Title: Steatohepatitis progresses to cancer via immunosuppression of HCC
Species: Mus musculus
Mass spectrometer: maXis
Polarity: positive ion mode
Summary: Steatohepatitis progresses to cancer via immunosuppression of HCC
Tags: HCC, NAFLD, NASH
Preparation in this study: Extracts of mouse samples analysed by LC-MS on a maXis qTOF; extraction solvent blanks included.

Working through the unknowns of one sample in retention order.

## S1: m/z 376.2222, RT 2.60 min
86.100|0.553
114.091|0.237 (C6H12NO+)
116.071|0.219 (C5H10NO2+)
120.082|0.553 (C8H10N+)
132.101|0.231 (C6H14NO2+)
135.116|0.115 (C10H15+)
146.058|0.124 (C9H8NO+)
182.077|0.115
196.147|0.136
215.165|0.130 (C12H23O3+ (loss of C8H7N3O))
233.165|0.145 (C14H21N2O+ (loss of C6H9NO3))
234.133|0.121
243.135|0.163
244.131|0.391
247.118|0.124
259.138|0.169
261.164|0.707
262.155|0.213 (C14H20N3O2+ (loss of C6H10O2))
355.203|0.148
360.217|0.121
374.234|0.269
376.222|1.000 (precursor)
Call: Likely formula C20H29N3O4 ([M+H]+, ion C20H30N3O4+). This scan alone may not settle the call.
Ranked candidates for C20H29N3O4 [M+H]+: Leu-Phe-Pro, CC(C)CC(N)C(=O)NC(Cc1ccccc1)C(=O)N1CCCC1C(=O)O: 0.14 | Ile-Phe-Pro, CCC(C)C(N)C(=O)NC(Cc1ccccc1)C(=O)N1CCCC1C(=O)O: 0.13 | Phe-Leu-Pro, CC(C)CC(NC(=O)C(N)Cc1ccccc1)C(=O)N1CCCC1C(=O)O: 0.07 | Phe-Ile-Pro, CCC(C)C(NC(=O)C(N)Cc1ccccc1)C(=O)N1CCCC1C(=O)O: 0.05 | other: 0.61

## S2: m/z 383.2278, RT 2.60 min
102.059|0.249
116.073|0.199
123.055|0.244 (C6H7N2O+)
127.085|0.557
143.116|0.208 (C7H15N2O+)
155.082|1.000 (C7H11N2O2+)
159.085|0.222
181.082|0.186 (C5H13N2O5+)
220.105|0.290
227.095|0.204
236.115|0.213
236.157|0.290
240.173|0.348 (C17H22N+ (loss of CH9N3O5))
251.108|0.181
263.134|0.249 (C9H19N4O5+ (loss of C9H12))
266.123|0.226
268.164|0.222 (C13H22N3O3+ (loss of C5H9NO2))
269.179|0.177 (C9H25N4O5+ (loss of C9H6))
303.199|0.217
333.195|0.195 (C17H25N4O3+ (loss of CH6O2))
372.121|0.317
381.206|0.380
Call: Likely formula C18H30N4O5 ([M+H]+, ion C18H31N4O5+). This scan alone may not settle the call.
Ranked candidates for C18H30N4O5 [M+H]+: CCC(C)C(NC(=O)C1CCCN1C(=O)CN)C(=O)N1CCCC1C(=O)O: 0.14 | CC(C)CC(NC(=O)C1CCCN1C(=O)CN)C(=O)N1CCCC1C(=O)O (in silico): 0.03 | other: 0.83

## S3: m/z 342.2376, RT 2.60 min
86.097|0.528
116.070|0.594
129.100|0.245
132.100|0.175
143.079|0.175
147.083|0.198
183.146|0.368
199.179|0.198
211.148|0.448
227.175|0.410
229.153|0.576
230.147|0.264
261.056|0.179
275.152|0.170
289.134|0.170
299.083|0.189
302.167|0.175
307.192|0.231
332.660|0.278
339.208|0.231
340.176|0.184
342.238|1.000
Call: Composition C17H32N3O4+; not identified further. This scan alone may not settle the call.

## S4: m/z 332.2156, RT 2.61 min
85.041|0.097 (C3H5N2O+)
86.098|0.278 (C5H12N+)
129.101|0.065 (C6H13N2O+)
155.087|0.055
166.090|0.079
173.126|0.574
181.091|0.061
201.122|1.000 (C9H17N2O3+ (loss of C6H13NO2))
202.126|0.081
211.132|0.079 (C12H19O3+ (loss of C3H11N3O2))
219.132|0.079 (C9H19N2O4+ (loss of C6H11NO))
227.152|0.064
243.104|0.053
251.174|0.051 (C14H23N2O2+ (loss of CH7NO3))
253.154|0.059 (C13H21N2O3+ (loss of C2H9NO2))
271.169|0.151
289.146|0.059
314.150|0.073
315.227|0.055
317.179|0.060
330.216|0.101
332.216|0.270 (precursor)
Call: Ion formula probably C15H30N3O5+. This scan alone may not settle the call.
Ranked candidates for C15H29N3O5 [M+H]+: Ser-Ile-Ile, CCC(C)C(NC(=O)C(NC(=O)C(N)CO)C(C)CC)C(=O)O: 0.10 | Ser-Ile-Leu, CCC(C)C(NC(=O)C(N)CO)C(=O)NC(CC(C)C)C(=O)O: 0.09 | Ser-Leu-Leu, CC(C)CC(NC(=O)C(CC(C)C)NC(=O)C(N)CO)C(=O)O: 0.08 | Ser-Leu-Ile, CCC(C)C(NC(=O)C(CC(C)C)NC(=O)C(N)CO)C(=O)O: 0.06 | Thr-Val-Leu, CC(C)CC(NC(=O)C(NC(=O)C(N)C(C)O)C(C)C)C(=O)O: 0.04 | other: 0.63

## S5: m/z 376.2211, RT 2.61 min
86.097|0.306 (C5H12N+)
104.054|0.112
114.091|0.266 (C6H12NO+)
116.071|0.309 (C5H10NO2+)
120.080|0.401 (C8H10N+)
180.066|0.090 (C9H10NO3+ (loss of C11H20N2O))
189.117|0.090
216.139|0.143 (C14H18NO+ (loss of C6H12N2O3))
219.039|0.104 (C10H7N2O4+ (loss of C10H23N))
227.140|0.104 (C11H19N2O3+ (loss of C9H11NO))
227.171|0.128
233.166|0.221 (C14H21N2O+ (loss of C6H9NO3))
243.132|0.150 (C11H19N2O4+ (loss of C9H11N))
244.134|0.584 (C15H18NO2+ (loss of C5H12N2O2))
261.162|0.150 (C15H21N2O2+ (loss of C5H9NO2))
332.199|0.095 (C18H26N3O3+ (loss of C2H4O))
335.160|0.140
355.189|0.112
360.186|0.095
374.169|0.147
374.203|0.181
376.220|1.000 (precursor)
Call: Likely formula C20H29N3O4 ([M+H]+, ion C20H30N3O4+). This scan alone may not settle the call.
Ranked candidates for C20H29N3O4 [M+H]+: Leu-Phe-Pro, CC(C)CC(N)C(=O)NC(Cc1ccccc1)C(=O)N1CCCC1C(=O)O: 0.15 | Ile-Phe-Pro, CCC(C)C(N)C(=O)NC(Cc1ccccc1)C(=O)N1CCCC1C(=O)O: 0.14 | Phe-Leu-Pro, CC(C)CC(NC(=O)C(N)Cc1ccccc1)C(=O)N1CCCC1C(=O)O: 0.07 | Phe-Ile-Pro, CCC(C)C(NC(=O)C(N)Cc1ccccc1)C(=O)N1CCCC1C(=O)O: 0.05 | other: 0.59

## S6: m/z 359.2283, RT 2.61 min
86.097|0.102 (C5H12N+)
100.075|0.081 (C5H10NO+)
116.070|0.432 (C5H10NO2+)
120.081|0.873 (C8H10N+)
126.054|0.052 (C6H8NO2+)
195.109|0.048 (C5H15N4O4+ (loss of C11H16O))
200.139|0.147 (C9H18N3O2+ (loss of C7H13NO3))
201.140|0.076 (C13H17N2+ (loss of C3H14N2O5))
202.123|0.139 (C13H16NO+ (loss of C3H15N3O4))
217.131|0.045
228.134|0.172 (C10H18N3O3+ (loss of C6H13NO2))
229.132|0.046 (C14H17N2O+ (loss of C2H14N2O4))
230.116|0.097
243.116|0.070
245.131|0.067 (C14H17N2O2+ (loss of C2H14N2O3))
247.023|0.043
247.142|1.000
263.137|0.761
309.086|0.043
337.148|0.049
342.213|0.058
345.177|0.119
Call: Ion formula probably C16H31N4O5+.

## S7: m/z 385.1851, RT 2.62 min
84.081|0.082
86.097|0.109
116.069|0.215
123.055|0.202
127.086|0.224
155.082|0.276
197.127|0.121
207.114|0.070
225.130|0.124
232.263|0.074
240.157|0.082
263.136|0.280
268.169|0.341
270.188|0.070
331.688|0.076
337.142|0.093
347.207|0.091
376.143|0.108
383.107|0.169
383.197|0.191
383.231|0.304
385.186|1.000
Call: Fragments with one fitting formula: 116.069 C5H10NO2+, 86.097 C5H12N+, 84.081 C5H10N+. Commonly read as 86.097 (leucine or isoleucine immonium), 84.081 (lysine or pipecolate immonium), though other structures fit. Formula: undetermined. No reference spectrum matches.

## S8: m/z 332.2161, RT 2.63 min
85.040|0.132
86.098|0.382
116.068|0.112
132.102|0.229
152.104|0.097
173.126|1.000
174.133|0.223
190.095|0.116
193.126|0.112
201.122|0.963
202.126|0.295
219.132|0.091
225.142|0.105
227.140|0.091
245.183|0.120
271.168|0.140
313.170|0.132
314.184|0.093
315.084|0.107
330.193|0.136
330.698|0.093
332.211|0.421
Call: Ion formula probably C15H30N3O5+. This scan alone may not settle the call.

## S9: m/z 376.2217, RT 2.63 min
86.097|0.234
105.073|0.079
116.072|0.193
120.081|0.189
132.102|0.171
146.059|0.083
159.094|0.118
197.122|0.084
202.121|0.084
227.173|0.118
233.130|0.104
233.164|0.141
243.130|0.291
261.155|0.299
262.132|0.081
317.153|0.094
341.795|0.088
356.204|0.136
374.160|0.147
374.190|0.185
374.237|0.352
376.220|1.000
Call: Ion formula probably C20H30N3O4+. This scan alone may not settle the call.

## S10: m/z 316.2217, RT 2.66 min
86.098|0.364
128.068|0.141
132.102|0.254 (C6H14NO2+ (loss of C9H16N2O2))
157.132|0.782 (C8H17N2O+ (loss of C7H13NO3))
159.079|0.110
160.129|0.086
173.129|0.148 (C8H17N2O2+ (loss of C7H13NO2))
185.128|1.000 (C9H17N2O2+ (loss of C6H13NO2))
186.129|0.146
203.137|0.105 (C9H19N2O3+ (loss of C6H11NO))
215.087|0.093
219.760|0.139
229.943|0.084
273.119|0.100
285.188|0.117
292.826|0.115
297.090|0.115
297.124|0.127
299.152|0.084
314.125|0.091
314.190|0.103
314.707|0.084
Call: Likely formula C15H29N3O4 ([M+H]+, ion C15H30N3O4+). This scan alone may not settle the call.
Ranked candidates for C15H29N3O4 [M+H]+: Leu-Ala-Leu, CC(C)CC(N)C(=O)NC(C)C(=O)NC(CC(C)C)C(=O)O: 0.11 | Ala-Ile-Ile, CCC(C)C(NC(=O)C(NC(=O)C(C)N)C(C)CC)C(=O)O: 0.05 | Ala-Leu-Leu, CC(C)CC(NC(=O)C(CC(C)C)NC(=O)C(C)N)C(=O)O: 0.04 | Ala-Ile-Leu, CCC(C)C(NC(=O)C(C)N)C(=O)NC(CC(C)C)C(=O)O: 0.03 | Ala-Leu-Ile, CCC(C)C(NC(=O)C(CC(C)C)NC(=O)C(C)N)C(=O)O: 0.03 | other: 0.74

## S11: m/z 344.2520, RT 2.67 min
86.097|1.000 (C5H12N+)
116.071|0.223 (C5H10NO2+)
142.068|0.140
151.116|0.159
184.074|0.150 (C12H10NO+ (loss of C5H24N2O3))
185.164|0.729 (C10H21N2O+ (loss of C7H13NO3))
186.170|0.169
187.144|0.255 (C9H19N2O2+ (loss of C8H15NO2))
199.180|0.159 (C11H23N2O+ (loss of C6H11NO3))
211.147|0.252 (C16H19+ (loss of CH15N3O4))
213.158|0.854 (C11H21N2O2+ (loss of C6H13NO2))
221.156|0.182 (C14H21O2+ (loss of C3H13N3O2))
227.136|0.194
229.152|0.666 (C11H21N2O3+ (loss of C6H13NO))
230.158|0.347
233.149|0.226 (C10H21N2O4+ (loss of C7H13N))
243.180|0.137
253.158|0.143
326.124|0.185
342.163|0.175
342.233|0.465
344.250|0.478 (precursor)
Call: Ion formula probably C17H34N3O4+. This scan alone may not settle the call.

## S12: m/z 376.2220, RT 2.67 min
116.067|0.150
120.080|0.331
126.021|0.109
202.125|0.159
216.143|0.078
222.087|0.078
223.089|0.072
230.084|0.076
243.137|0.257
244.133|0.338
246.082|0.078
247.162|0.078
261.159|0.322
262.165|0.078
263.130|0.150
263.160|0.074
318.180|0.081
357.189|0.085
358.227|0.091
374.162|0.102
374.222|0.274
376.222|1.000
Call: Ion formula probably C20H30N3O4+. This scan alone may not settle the call.

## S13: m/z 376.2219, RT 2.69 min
86.099|0.113
96.082|0.104 (C6H10N+)
116.070|0.244 (C5H10NO2+)
120.082|0.518 (C8H10N+)
129.102|0.149 (C6H13N2O+)
133.061|0.122 (C4H9N2O3+)
143.092|0.134
165.125|0.113
188.074|0.113
202.115|0.116
205.101|0.201 (C16H13+ (loss of C4H17N3O4))
206.997|0.107
215.139|0.186 (C10H19N2O3+ (loss of C10H11NO))
233.076|0.125
233.163|0.116 (C14H21N2O+ (loss of C6H9NO3))
243.134|0.192 (C11H19N2O4+ (loss of C9H11N))
244.132|0.311 (C15H18NO2+ (loss of C5H12N2O2))
245.142|0.113
261.156|0.476
359.101|0.122
374.211|0.159
376.219|1.000 (precursor)
Call: Likely formula C20H29N3O4 ([M+H]+, ion C20H30N3O4+). This scan alone may not settle the call.
Ranked candidates for C20H29N3O4 [M+H]+: Leu-Phe-Pro, CC(C)CC(N)C(=O)NC(Cc1ccccc1)C(=O)N1CCCC1C(=O)O: 0.14 | Ile-Phe-Pro, CCC(C)C(N)C(=O)NC(Cc1ccccc1)C(=O)N1CCCC1C(=O)O: 0.13 | Phe-Leu-Pro, CC(C)CC(NC(=O)C(N)Cc1ccccc1)C(=O)N1CCCC1C(=O)O: 0.07 | Phe-Ile-Pro, CCC(C)C(NC(=O)C(N)Cc1ccccc1)C(=O)N1CCCC1C(=O)O: 0.05 | other: 0.61

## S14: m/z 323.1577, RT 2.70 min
116.071|0.071 (C5H10NO2+)
123.081|0.047 (C8H11O+)
124.074|0.102 (C7H10NO+ (loss of C9H13NO4))
129.070|0.046 (C10H9+ (loss of C6H14N2O5))
136.075|0.155 (C8H10NO+ (loss of C8H13NO4))
156.077|0.038
163.083|0.060
164.069|0.421 (C9H10NO2+ (loss of C7H13NO3))
165.073|0.059
166.072|0.039
182.080|1.000 (C9H12NO3+ (loss of C7H11NO2))
183.084|0.122
195.139|0.047 (C12H19O2+ (loss of C4H4N2O3))
210.115|0.044
213.148|0.158 (C12H21O3+ (loss of C4H2N2O2))
269.187|0.054
287.183|0.088
288.186|0.043
289.182|0.040
304.112|0.047
306.139|0.045
321.087|0.038
Call: Likely formula C16H22N2O5 ([M+H]+, ion C16H23N2O5+). This scan alone may not settle the call.

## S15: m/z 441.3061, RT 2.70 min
86.100|0.143
116.070|0.184 (C5H10NO2+)
129.102|0.063 (C6H13N2O+)
168.140|0.046 (C10H18NO+)
185.165|0.093 (C10H21N2O+)
195.150|0.143 (C11H19N2O+)
196.131|0.125
197.135|0.064
202.034|0.045
206.115|0.053
213.155|0.069
229.135|0.066 (C14H17N2O+)
230.111|0.068
298.244|0.228
299.249|0.055
304.142|0.050
326.240|0.221 (C17H32N3O3+ (loss of C5H9NO2))
327.250|0.094 (C19H35O4+ (loss of C3H6N4O))
427.183|0.047
439.227|0.058
439.280|0.072
441.306|1.000 (precursor)
Call: Likely formula C22H40N4O5 ([M+H]+, ion C22H41N4O5+). This scan alone may not settle the call.

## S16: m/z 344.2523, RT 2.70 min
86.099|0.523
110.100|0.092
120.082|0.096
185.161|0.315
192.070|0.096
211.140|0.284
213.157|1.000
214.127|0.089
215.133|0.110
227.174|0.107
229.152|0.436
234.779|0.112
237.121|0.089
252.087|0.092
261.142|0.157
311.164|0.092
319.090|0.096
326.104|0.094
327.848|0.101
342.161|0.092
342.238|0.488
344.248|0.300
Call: Ion formula probably C17H34N3O4+. This scan alone may not settle the call. Some main peaks are unassigned, so the spectrum may be mixed.

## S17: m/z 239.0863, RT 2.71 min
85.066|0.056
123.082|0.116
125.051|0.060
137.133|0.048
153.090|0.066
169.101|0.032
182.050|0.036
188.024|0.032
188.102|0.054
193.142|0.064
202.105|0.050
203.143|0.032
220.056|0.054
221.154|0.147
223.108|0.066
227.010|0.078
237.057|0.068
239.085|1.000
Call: Fragments with one fitting formula: 123.082 C8H11O+, 85.066 C5H9O+. Formula: undetermined. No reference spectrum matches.

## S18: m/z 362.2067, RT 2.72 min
103.059|0.073
116.072|0.318 (C5H10NO2+)
120.081|0.388 (C8H10N+)
152.067|0.099 (C3H10N3O4+)
166.086|0.209 (C9H12NO2+ (loss of C10H16N2O2))
171.145|0.247
181.102|0.069 (C14H13+ (loss of C5H15N3O4))
194.080|0.308 (C10H12NO3+ (loss of C9H16N2O))
202.121|0.068 (C13H16NO+ (loss of C6H12N2O3))
229.123|0.087 (C15H17O2+ (loss of C4H11N3O2))
230.107|0.128
231.107|0.077
245.123|0.155
247.143|0.459 (C14H19N2O2+ (loss of C5H9NO2))
248.143|0.086 (C18H18N+ (loss of CH10N2O4))
263.140|0.269 (C14H19N2O3+ (loss of C5H9NO))
303.191|0.078
345.153|0.092
345.182|0.083 (C19H25N2O4+ (loss of NH3))
360.145|0.106
360.200|0.073
362.204|1.000 (precursor)
Call: Ion formula probably C19H28N3O4+.
Ranked candidates for C19H27N3O4 [M+H]+: Val-Phe-Pro, CC(C)C(N)C(=O)NC(Cc1ccccc1)C(=O)N1CCCC1C(=O)O: 0.11 | CCCC(N)C(=O)NC(Cc1ccccc1)C(=O)N1CCCC1C(=O)O (in silico): 0.08 | Phe-Val-Pro, CC(C)C(NC(=O)C(N)Cc1ccccc1)C(=O)N1CCCC1C(=O)O: 0.07 | other: 0.74

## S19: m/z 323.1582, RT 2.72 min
124.074|0.196 (C7H10NO+ (loss of C9H13NO4))
126.089|0.143
131.053|0.069
136.074|0.364
148.051|0.088
161.092|0.133 (C6H13N2O3+ (loss of C10H10O2))
164.069|0.636 (C9H10NO2+ (loss of C7H13NO3))
165.072|0.080
166.085|0.078 (C9H12NO2+ (loss of C7H11NO3))
169.076|0.084 (C11H9N2+ (loss of C5H14O5))
171.078|0.067 (C7H11N2O3+ (loss of C9H12O2))
182.081|1.000 (C9H12NO3+ (loss of C7H11NO2))
183.083|0.162
202.104|0.072
203.062|0.103
213.145|0.076
239.083|0.076 (C14H11N2O2+ (loss of C2H12O3))
244.102|0.067
262.121|0.091
286.178|0.082
296.146|0.069 (C15H22NO5+ (loss of HCN))
321.193|0.139
Call: Likely formula C16H22N2O5 ([M+H]+, ion C16H23N2O5+). This scan alone may not settle the call.

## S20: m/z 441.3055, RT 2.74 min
86.097|0.044 (C5H12N+)
116.071|0.077 (C5H10NO2+)
121.061|0.022 (C3H9N2O3+)
140.145|0.022 (C9H18N+)
185.164|0.057 (C10H21N2O+)
195.147|0.081 (C6H19N4O3+)
196.151|0.022
213.158|0.050 (C11H21N2O2+)
215.136|0.038
229.156|0.089 (C11H21N2O3+)
230.112|0.065 (C9H16N3O4+)
231.135|0.022 (C10H19N2O4+)
277.115|0.024
298.247|0.123 (C16H32N3O2+ (loss of C6H9NO3))
300.174|0.024
326.243|0.231 (C17H32N3O3+ (loss of C5H9NO2))
327.245|0.045
438.276|0.022
439.182|0.040
439.231|0.024
439.289|0.077
441.306|1.000 (precursor)
Call: Likely formula C22H40N4O5 ([M+H]+, ion C22H41N4O5+).

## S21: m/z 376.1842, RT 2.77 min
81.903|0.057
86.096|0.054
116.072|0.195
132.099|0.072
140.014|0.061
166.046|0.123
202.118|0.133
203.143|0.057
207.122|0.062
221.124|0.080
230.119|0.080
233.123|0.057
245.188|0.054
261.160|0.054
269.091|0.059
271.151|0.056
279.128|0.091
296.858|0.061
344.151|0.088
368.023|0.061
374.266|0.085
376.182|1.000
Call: Fragments with one fitting formula: 116.072 C5H10NO2+, 86.096 C5H12N+. Commonly read as 86.096 (leucine or isoleucine immonium), though other structures fit. Formula: undetermined. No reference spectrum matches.

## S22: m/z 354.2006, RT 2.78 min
86.099|0.104
98.060|0.204 (C5H8NO+)
113.101|0.124
116.069|0.724 (C5H10NO2+)
117.068|0.075 (C9H9+)
126.054|0.484 (C6H8NO2+)
166.085|0.079 (C9H12NO2+ (loss of C8H16N2O3))
169.098|0.100 (C8H13N2O2+ (loss of C9H15NO3))
205.096|0.084 (C11H13N2O2+ (loss of C6H15NO3))
211.143|1.000 (C11H19N2O2+ (loss of C6H9NO3))
223.165|0.118 (C9H23N2O4+ (loss of C8H5NO))
225.125|0.075
227.083|0.075
239.136|0.450
240.144|0.111
241.133|0.086 (C15H17N2O+ (loss of C2H11NO4))
318.224|0.093
319.128|0.093
337.180|0.113
352.177|0.113
352.241|0.170
354.200|0.190 (precursor)
Call: Ion formula probably C17H28N3O5+. This scan alone may not settle the call.
